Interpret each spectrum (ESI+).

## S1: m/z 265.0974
mass_to_charge:87.044, ab:1, label:C4H7O2+; mass_to_charge:182.902, ab:2; mass_to_charge:206.084, ab:10, label:C14H10N2+•; mass_to_charge:207.092, ab:2, label:C14H11N2+ (loss of C2H2O2); mass_to_charge:219.091, ab:1, label:C15H11N2+ (loss of CH2O2); mass_to_charge:219.152, ab:1; mass_to_charge:235.087, ab:2, label:C15H11N2O+ (loss of CH2O); mass_to_charge:239.767, ab:1;
mass_to_charge:247.087, ab:11, label:C16H11N2O+ (loss of H2O); mass_to_charge:265.097, ab:100, label:precursor
Interpretation: [M+H]+ of C16H12N2O2, probably Perlolyrine, OCc1ccc(-c2nccc3c2[nH]c2ccccc23)o1. (p = 0.71). Eluted at 161 s.
Possible structures for C16H12N2O2 [M+H]+ (probability): Perlolyrine, OCc1ccc(-c2nccc3c2[nH]c2ccccc23)o1 0.71 | other 0.29

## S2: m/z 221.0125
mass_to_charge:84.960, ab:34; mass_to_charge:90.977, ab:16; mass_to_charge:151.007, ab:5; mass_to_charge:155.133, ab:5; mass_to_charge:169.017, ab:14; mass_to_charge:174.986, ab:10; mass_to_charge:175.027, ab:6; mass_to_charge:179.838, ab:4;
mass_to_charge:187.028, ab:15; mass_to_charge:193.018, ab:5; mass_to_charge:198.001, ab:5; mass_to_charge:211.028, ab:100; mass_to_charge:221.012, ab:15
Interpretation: Likely calcium adduct ion: CaC9H9O4+. (p = 0.63). Eluted at 157 s.

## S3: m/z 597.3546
mass_to_charge:91.054, ab:8, label:C7H7+; mass_to_charge:108.081, ab:14, label:C7H10N+; mass_to_charge:119.086, ab:18, label:C9H11+; mass_to_charge:136.112, ab:35, label:C9H14N+; mass_to_charge:143.086, ab:10, label:C11H11+; mass_to_charge:145.101, ab:16, label:C11H13+; mass_to_charge:147.080, ab:9, label:C10H11O+; mass_to_charge:155.085, ab:8, label:C12H11+;
mass_to_charge:157.101, ab:10, label:C12H13+; mass_to_charge:164.107, ab:15, label:C10H14NO+; mass_to_charge:173.096, ab:7, label:C12H13O+; mass_to_charge:182.118, ab:100, label:C10H16NO2+; mass_to_charge:195.117, ab:10, label:C15H15+; mass_to_charge:197.132, ab:12, label:C15H17+; mass_to_charge:211.148, ab:9, label:C16H19+; mass_to_charge:221.133, ab:22, label:C17H17+;
mass_to_charge:225.128, ab:7, label:C16H17O+; mass_to_charge:234.113, ab:8, label:C13H16NO3+; mass_to_charge:239.143, ab:26, label:C17H19O+; mass_to_charge:249.128, ab:9, label:C18H17O+; mass_to_charge:267.138, ab:13, label:C18H19O2+; mass_to_charge:284.164, ab:9, label:C18H22NO2+
Interpretation: Tentative composition C34H49N2O7+. (p = 0.76). Eluted at 272 s.

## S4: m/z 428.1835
mass_to_charge:120.081, ab:100, label:C8H10N+; mass_to_charge:130.065, ab:9, label:C9H8N+; mass_to_charge:156.081, ab:3; mass_to_charge:157.084, ab:3; mass_to_charge:158.097, ab:5, label:C11H12N+; mass_to_charge:159.100, ab:4; mass_to_charge:162.091, ab:4, label:C10H12NO+; mass_to_charge:166.087, ab:14, label:C9H12NO2+;
mass_to_charge:172.075, ab:4, label:C11H10NO+; mass_to_charge:176.070, ab:4; mass_to_charge:189.102, ab:6, label:C11H13N2O+; mass_to_charge:202.086, ab:5, label:C12H12NO2+; mass_to_charge:203.090, ab:4; mass_to_charge:204.074, ab:3; mass_to_charge:218.082, ab:10, label:C12H12NO3+; mass_to_charge:235.108, ab:100, label:C12H15N2O3+;
mass_to_charge:263.103, ab:12, label:C13H15N2O4+
Interpretation: [M+H]+ of C22H25N3O6; probably Asp-Phe-Phe, NC(CC(=O)O)C(=O)NC(Cc1ccccc1)C(=O)NC(Cc1ccccc1)C(=O)O or a near isomer. Class: Polypeptides. (p = 0.73). Eluted at 165 s.
Possible structures for C22H25N3O6 [M+H]+ (probability): Asp-Phe-Phe, NC(CC(=O)O)C(=O)NC(Cc1ccccc1)C(=O)NC(Cc1ccccc1)C(=O)O 0.73 | other 0.27

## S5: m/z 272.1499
mass_to_charge:151.076, ab:75, label:C9H11O2+; mass_to_charge:183.102, ab:100, label:C10H15O3+ (loss of C3H7NO2); mass_to_charge:209.081, ab:16, label:C11H13O4+ (loss of C2H9NO)
Interpretation: C13H22NO5+; most likely C13H18O5 as [M+NH4]+. No structure assigned. (p = 0.89). Eluted at 150 s.

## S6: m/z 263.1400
mass_to_charge:84.081, ab:6, label:C5H10N+; mass_to_charge:86.097, ab:23, label:C5H12N+; mass_to_charge:86.938, ab:3; mass_to_charge:120.081, ab:4, label:C8H10N+; mass_to_charge:146.060, ab:3, label:C9H8NO+; mass_to_charge:150.058, ab:5; mass_to_charge:158.082, ab:6, label:C7H12NO3+; mass_to_charge:163.090, ab:3;
mass_to_charge:166.086, ab:5, label:C9H12NO2+ (loss of C5H7NO); mass_to_charge:188.071, ab:6, label:C11H10NO2+ (loss of C3H9NO); mass_to_charge:188.890, ab:3; mass_to_charge:197.130, ab:3, label:C10H17N2O2+ (loss of C4H2O); mass_to_charge:199.135, ab:4; mass_to_charge:203.081, ab:4, label:C11H11N2O2+ (loss of C3H8O); mass_to_charge:204.086, ab:8; mass_to_charge:246.097, ab:14;
mass_to_charge:263.139, ab:100, label:precursor
Interpretation: Tentative composition C14H19N2O3+. Possibly formed in the source. (p = 0.68). Eluted at 83 s.

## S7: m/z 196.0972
mass_to_charge:86.097, ab:4; mass_to_charge:87.044, ab:22, label:C4H7O2+; mass_to_charge:89.060, ab:4, label:C4H9O2+; mass_to_charge:90.063, ab:4; mass_to_charge:96.045, ab:40, label:C5H6NO+; mass_to_charge:102.055, ab:7, label:C4H8NO2+ (loss of C6H6O); mass_to_charge:110.060, ab:48, label:C6H8NO+ (loss of C4H6O2); mass_to_charge:113.964, ab:12;
mass_to_charge:120.066, ab:8, label:C4H10NO3+ (loss of C6H4); mass_to_charge:126.074, ab:4; mass_to_charge:131.974, ab:6; mass_to_charge:132.066, ab:7, label:C5H10NO3+ (loss of C5H4); mass_to_charge:149.961, ab:4; mass_to_charge:150.091, ab:6, label:C9H12NO+ (loss of CH2O2); mass_to_charge:172.943, ab:7; mass_to_charge:172.978, ab:6;
mass_to_charge:178.071, ab:4; mass_to_charge:178.086, ab:10, label:C10H12NO2+ (loss of H2O); mass_to_charge:179.118, ab:4; mass_to_charge:181.059, ab:27; mass_to_charge:190.953, ab:8; mass_to_charge:196.097, ab:100, label:precursor
Interpretation: Tentative composition C10H14NO3+. This spectrum alone may not be enough to confirm it. (p = 0.81). Eluted at 35 s.

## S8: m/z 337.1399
mass_to_charge:84.045, ab:23, label:C4H6NO+; mass_to_charge:86.097, ab:4; mass_to_charge:102.055, ab:19, label:C4H8NO2+; mass_to_charge:120.081, ab:100, label:C8H10N+; mass_to_charge:130.050, ab:30, label:C5H8NO3+; mass_to_charge:148.061, ab:85, label:C5H10NO4+; mass_to_charge:162.092, ab:63, label:C10H12NO+; mass_to_charge:190.087, ab:9, label:C11H12NO2+;
mass_to_charge:319.186, ab:5
Interpretation: Tentatively CC(=O)NC(Cc1ccccc1)C(=O)NC(CCC(=O)O)C(=O)O or a related isomer (C16H20N2O6, [M+H]+). Class: Carboxylic acids and derivatives. (p = 0.50). Eluted at 128 s.
Possible structures for C16H20N2O6 [M+H]+ (probability): CC(=O)NC(Cc1ccccc1)C(=O)NC(CCC(=O)O)C(=O)O 0.50 | other 0.50

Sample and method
Sample origin: Bacillus subtilis
Instrument: Q Exactive
Preparation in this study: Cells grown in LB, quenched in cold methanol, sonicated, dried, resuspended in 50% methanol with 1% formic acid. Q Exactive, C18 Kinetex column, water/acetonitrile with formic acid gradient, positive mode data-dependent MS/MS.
Project: Bacillus-Fungus interaction IV
Keywords: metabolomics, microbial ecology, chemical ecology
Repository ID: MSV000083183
